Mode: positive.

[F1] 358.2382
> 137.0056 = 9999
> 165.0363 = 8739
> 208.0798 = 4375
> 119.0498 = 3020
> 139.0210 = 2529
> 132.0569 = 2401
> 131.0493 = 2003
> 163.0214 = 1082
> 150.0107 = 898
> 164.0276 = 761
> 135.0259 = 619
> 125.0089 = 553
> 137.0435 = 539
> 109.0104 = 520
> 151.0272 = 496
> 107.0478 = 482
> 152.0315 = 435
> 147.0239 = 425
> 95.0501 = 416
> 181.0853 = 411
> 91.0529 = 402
Composition C22H32NO3+; not identified further. This scan alone may not settle the call. Some main peaks are unassigned, so the spectrum may be mixed. Retention time: 4.2 min.

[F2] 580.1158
> 248.9873 = 9999
> 147.9901 = 4248
> 343.0236 = 3647
> 346.0333 = 3308
> 374.0368 = 3120
> 275.9741 = 2895
> 281.0165 = 2668
> 476.0638 = 2668
> 233.0053 = 2632
> 452.0515 = 2632
> 232.0016 = 2593
> 432.0363 = 2556
> 162.0216 = 2330 <C5H8NO3S+>
> 147.0269 = 2293
> 128.9973 = 2218 <C3H6NaO2S+>
> 250.9856 = 2218
> 204.0088 = 2106
> 280.0086 = 2106
> 226.9500 = 2068
> 266.0257 = 2068
> 332.2766 = 2068
> 154.0347 = 1992
> 170.0293 = 1992
> 328.0273 = 1992
> 214.0566 = 1954
> 449.2242 = 1954
> 190.0184 = 1918
> 248.9040 = 1918
[M+Na]+ of C21H27N5O9S2, probably cefpodoxime proxetil, COCC1=C(C(=O)OC(C)OC(=O)OC(C)C)N2C(=O)C(NC(=O)C(=NOC)c3csc(N)n3)C2SC1. Retention time: 4.5 min.
Possible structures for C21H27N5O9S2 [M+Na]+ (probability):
- cefpodoxime proxetil, COCC1=C(C(=O)OC(C)OC(=O)OC(C)C)N2C(=O)C(NC(=O)C(=NOC)c3csc(N)n3)C2SC1, p=0.79
- none of these, p=0.21

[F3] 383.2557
> 166.1581 = 9999 <C11H20N+>
> 240.1939 = 9359 <C14H26NO2+ (loss of C6H9NO3)>
> 309.2161 = 2362 <C17H29N2O3+ (loss of C3H6O2)>
> 167.1590 = 2103
> 140.1427 = 1832 <C9H18N+>
> 241.1965 = 1832
> 130.0869 = 1279 <C6H12NO2+>
> 260.1253 = 1082
> 212.1643 = 922 <C12H22NO2+ (loss of C8H13NO3)>
> 303.9522 = 676
> 239.9861 = 664
> 176.0437 = 640
> 99.0984 = 627
> 141.1466 = 615
> 165.1363 = 615 <C10H17N2+>
> 268.8641 = 615
> 238.1874 = 578
> 324.2104 = 578
> 283.7538 = 566
> 76.9298 = 554
> 261.1310 = 554
> 169.1245 = 541
> 94.0756 = 529
> 100.1254 = 529
> 121.1045 = 529
> 178.2254 = 529
> 263.2220 = 529 <C14H31O4+ (loss of C6H4N2O)>
> 165.0340 = 504
Likely CCOC(=O)C(CCC1CCCCC1)NC(C)C(=O)N1CCCC1C(=O)O or a close isomer (C20H34N2O5, [M+H]+). Retention time: 4.2 min.
Possible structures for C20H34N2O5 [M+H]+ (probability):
- CCOC(=O)C(CCC1CCCCC1)NC(C)C(=O)N1CCCC1C(=O)O, p=0.72
- none of these, p=0.28

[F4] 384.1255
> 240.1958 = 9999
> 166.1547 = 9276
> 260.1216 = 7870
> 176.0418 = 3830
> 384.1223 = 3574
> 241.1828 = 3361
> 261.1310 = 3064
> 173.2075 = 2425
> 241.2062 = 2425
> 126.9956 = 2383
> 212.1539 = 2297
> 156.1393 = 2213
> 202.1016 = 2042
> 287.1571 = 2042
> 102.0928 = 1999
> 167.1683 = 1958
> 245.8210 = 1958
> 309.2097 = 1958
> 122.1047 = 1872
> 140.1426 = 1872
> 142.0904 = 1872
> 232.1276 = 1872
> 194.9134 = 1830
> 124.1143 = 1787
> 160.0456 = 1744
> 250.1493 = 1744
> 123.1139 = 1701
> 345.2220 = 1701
Tentative composition C19H23NNaO4S+. Another ion of the same compound would help confirm this. Some main peaks are unassigned, so the spectrum may be mixed. Retention time: 4.2 min.

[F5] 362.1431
> 165.0353 = 9999 <C9H9OS+ (loss of C10H15NO3)>
> 208.0780 = 5971 <C11H14NOS+ (loss of C8H10O3)>
> 132.0535 = 4148
> 137.0075 = 4028
> 131.0495 = 2793 <C9H7O+>
> 119.0474 = 2500 <C8H7O+>
> 150.0106 = 1999
> 362.1435 = 1794 <C19H24NO4S+ (precursor)>
> 202.9526 = 1676
> 122.1068 = 1559
> 123.1183 = 1559 <C9H15+>
> 152.9621 = 1559
> 92.8863 = 1529
> 138.0074 = 1529
> 243.9271 = 1382
> 166.0392 = 1352
> 135.0272 = 1323 <C8H7S+>
> 290.9127 = 1323
> 143.0861 = 1294 <C11H11+>
> 99.9641 = 1265
> 125.0093 = 1265
> 167.0292 = 1265
> 274.9750 = 1235
> 133.0318 = 1206 <C5H9O2S+>
> 239.1484 = 1206
> 158.0950 = 1177 <C11H12N+>
> 163.0456 = 1177
> 180.0504 = 1177
[M+H]+ of C19H23NO4S, probably Benoxathian, COc1cccc(OC)c1OCCNCC1CSc2ccccc2O1. Likely class: Benzene and substituted derivatives. Retention time: 3.6 min.
Possible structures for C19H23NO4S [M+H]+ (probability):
- Benoxathian, COc1cccc(OC)c1OCCNCC1CSc2ccccc2O1, p=0.83
- COc1cccc(OC)c1OCCNCC1COc2ccccc2S1, p=0.03
- none of these, p=0.14

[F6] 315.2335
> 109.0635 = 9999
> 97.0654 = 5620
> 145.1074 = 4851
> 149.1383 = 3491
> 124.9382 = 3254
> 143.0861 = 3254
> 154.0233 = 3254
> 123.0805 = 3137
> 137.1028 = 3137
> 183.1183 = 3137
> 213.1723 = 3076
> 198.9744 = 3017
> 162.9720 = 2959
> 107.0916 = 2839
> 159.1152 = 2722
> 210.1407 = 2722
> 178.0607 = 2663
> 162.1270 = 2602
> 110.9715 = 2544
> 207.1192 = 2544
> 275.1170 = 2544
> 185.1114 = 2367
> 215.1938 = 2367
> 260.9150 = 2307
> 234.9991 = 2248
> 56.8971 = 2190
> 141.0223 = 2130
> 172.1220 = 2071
Tentative composition C21H31O2+. Some main peaks are unassigned, so the spectrum may be mixed. Retention time: 5.6 min.

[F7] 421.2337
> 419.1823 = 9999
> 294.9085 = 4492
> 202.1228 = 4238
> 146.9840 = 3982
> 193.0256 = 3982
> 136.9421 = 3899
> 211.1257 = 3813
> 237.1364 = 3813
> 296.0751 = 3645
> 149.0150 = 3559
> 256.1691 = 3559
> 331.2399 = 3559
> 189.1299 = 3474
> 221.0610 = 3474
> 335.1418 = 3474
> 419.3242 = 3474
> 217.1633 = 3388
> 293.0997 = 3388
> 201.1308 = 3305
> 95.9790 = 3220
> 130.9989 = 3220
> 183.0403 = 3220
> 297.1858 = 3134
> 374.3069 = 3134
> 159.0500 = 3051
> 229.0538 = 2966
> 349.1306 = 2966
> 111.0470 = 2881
Tentative composition C18H39NaO7P+. Some main peaks are unassigned, so the spectrum may be mixed. Retention time: 6.0 min.

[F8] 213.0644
> 166.0477 = 9999 <C9H6F2N+ (loss of CH2FN)>
> 193.0569 = 6142 <C10H7F2N2+ (loss of HF)>
> 213.0623 = 6059 <C10H8F3N2+ (precursor)>
> 146.0397 = 4433 <C9H5FN+ (loss of CH3F2N)>
> 173.0501 = 2754
> 152.0297 = 2463 <C8H4F2N+ (loss of C2H4FN)>
> 133.9793 = 1797
> 116.0529 = 1681
> 117.0554 = 1623
> 159.0408 = 1565 <C8H6F3+ (loss of C2H2N2)>
> 97.0054 = 1478
> 145.0240 = 1478 <C7H4F3+ (loss of C3H4N2)>
> 153.0509 = 1449 <C9H7F2+ (loss of CHFN2)>
> 186.0495 = 1362
> 135.0458 = 1246
> 146.9256 = 1246
> 174.0493 = 1218
> 156.9809 = 1188
> 164.0486 = 1160
> 167.0520 = 1130
> 139.0392 = 1072
> 119.0080 = 1044 <C5H2F3+ (loss of C5H6N2)>
> 155.0394 = 1044 <C7H5F2N2+ (loss of C3H3F)>
> 191.0315 = 1044
> 104.9602 = 986
> 127.0382 = 928
> 174.9827 = 898
> 170.0706 = 812
[M+H]+ of C10H7F3N2, probably 1-[2-(trifluoromethyl)phenyl]imidazole, FC(F)(F)c1ccccc1-n1ccnc1. Likely class: Azoles. Retention time: 2.7 min.
Possible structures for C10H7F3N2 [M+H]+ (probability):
- 1-[2-(trifluoromethyl)phenyl]imidazole, FC(F)(F)c1ccccc1-n1ccnc1, p=0.83
- none of these, p=0.17

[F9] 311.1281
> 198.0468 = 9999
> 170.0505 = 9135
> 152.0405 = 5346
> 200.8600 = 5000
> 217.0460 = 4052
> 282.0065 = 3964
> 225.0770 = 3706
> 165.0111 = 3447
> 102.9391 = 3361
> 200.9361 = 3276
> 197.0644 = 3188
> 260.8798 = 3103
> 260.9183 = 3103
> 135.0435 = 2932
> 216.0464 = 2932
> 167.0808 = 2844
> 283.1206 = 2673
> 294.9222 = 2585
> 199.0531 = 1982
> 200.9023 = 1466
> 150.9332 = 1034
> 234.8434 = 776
Tentative composition C19H19O4+. Another ion of the same compound would help confirm this. Some main peaks are unassigned, so the spectrum may be mixed. Retention time: 2.7 min.

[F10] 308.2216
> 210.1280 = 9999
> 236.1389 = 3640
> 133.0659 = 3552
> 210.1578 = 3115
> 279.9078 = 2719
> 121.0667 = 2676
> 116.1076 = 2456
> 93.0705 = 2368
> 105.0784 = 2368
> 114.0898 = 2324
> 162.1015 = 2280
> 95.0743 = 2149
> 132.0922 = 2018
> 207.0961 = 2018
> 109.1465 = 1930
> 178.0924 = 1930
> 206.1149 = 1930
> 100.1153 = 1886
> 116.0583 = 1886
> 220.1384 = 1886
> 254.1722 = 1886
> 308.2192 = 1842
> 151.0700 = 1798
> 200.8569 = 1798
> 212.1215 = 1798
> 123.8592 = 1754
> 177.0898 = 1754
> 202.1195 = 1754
Tentative composition C18H30NO3+. Retention time: 3.8 min.

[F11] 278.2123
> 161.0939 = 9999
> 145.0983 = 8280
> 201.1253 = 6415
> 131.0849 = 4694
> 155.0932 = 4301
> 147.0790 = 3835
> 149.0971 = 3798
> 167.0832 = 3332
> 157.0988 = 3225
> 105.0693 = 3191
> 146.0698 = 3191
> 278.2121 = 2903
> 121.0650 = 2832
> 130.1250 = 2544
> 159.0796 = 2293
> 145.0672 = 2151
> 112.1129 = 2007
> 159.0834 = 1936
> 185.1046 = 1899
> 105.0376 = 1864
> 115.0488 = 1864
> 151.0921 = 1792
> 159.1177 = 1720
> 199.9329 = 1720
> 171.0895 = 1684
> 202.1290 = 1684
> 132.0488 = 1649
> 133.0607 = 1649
Tentatively Zenidolol, Cc1ccc(OCC(O)C(C)NC(C)C)c2c1CCC2 (C17H27NO2, [M+H]+). Some main peaks are unassigned, so the spectrum may be mixed. Retention time: 3.6 min.

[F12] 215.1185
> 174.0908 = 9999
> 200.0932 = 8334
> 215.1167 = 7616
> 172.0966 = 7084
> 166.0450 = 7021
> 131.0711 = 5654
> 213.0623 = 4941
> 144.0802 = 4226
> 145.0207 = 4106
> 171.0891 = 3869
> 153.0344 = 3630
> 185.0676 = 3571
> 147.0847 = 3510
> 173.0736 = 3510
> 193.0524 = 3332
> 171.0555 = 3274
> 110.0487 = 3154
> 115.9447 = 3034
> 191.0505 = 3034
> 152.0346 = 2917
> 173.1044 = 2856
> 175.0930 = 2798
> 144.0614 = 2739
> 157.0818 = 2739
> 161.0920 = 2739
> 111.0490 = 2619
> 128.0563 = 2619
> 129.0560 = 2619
Composition C13H15N2O+; not identified further. Some main peaks are unassigned, so the spectrum may be mixed. Retention time: 3.4 min.

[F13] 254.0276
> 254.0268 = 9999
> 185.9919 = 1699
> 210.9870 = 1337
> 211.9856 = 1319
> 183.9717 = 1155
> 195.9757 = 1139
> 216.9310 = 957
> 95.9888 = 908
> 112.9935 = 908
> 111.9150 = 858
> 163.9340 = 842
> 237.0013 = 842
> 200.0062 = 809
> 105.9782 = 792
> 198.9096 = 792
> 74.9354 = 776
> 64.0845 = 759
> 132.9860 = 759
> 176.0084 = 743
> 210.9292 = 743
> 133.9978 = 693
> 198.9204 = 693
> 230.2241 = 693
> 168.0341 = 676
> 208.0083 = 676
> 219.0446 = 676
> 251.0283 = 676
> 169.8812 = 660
Tentative composition C9H9ClN5S+. Retention time: 2.7 min.

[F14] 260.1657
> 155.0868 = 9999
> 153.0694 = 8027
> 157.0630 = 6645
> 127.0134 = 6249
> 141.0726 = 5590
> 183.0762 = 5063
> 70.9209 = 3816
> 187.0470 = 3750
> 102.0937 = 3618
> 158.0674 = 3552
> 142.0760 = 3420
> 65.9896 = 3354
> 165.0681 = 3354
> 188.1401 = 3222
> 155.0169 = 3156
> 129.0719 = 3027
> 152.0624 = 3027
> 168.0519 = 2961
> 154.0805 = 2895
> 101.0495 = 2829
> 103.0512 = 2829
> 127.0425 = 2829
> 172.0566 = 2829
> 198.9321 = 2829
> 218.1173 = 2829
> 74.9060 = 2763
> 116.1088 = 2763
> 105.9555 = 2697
C16H22NO2+; most likely C16H21NO2 as [M+H]+. No structure assigned. Some main peaks are unassigned, so the spectrum may be mixed. Retention time: 3.8 min.

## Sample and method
Instrument: maXis
Run details: run type: standard; extract: methanol; dose: 10 µM
Title: NIH Pharmacologically Active Library
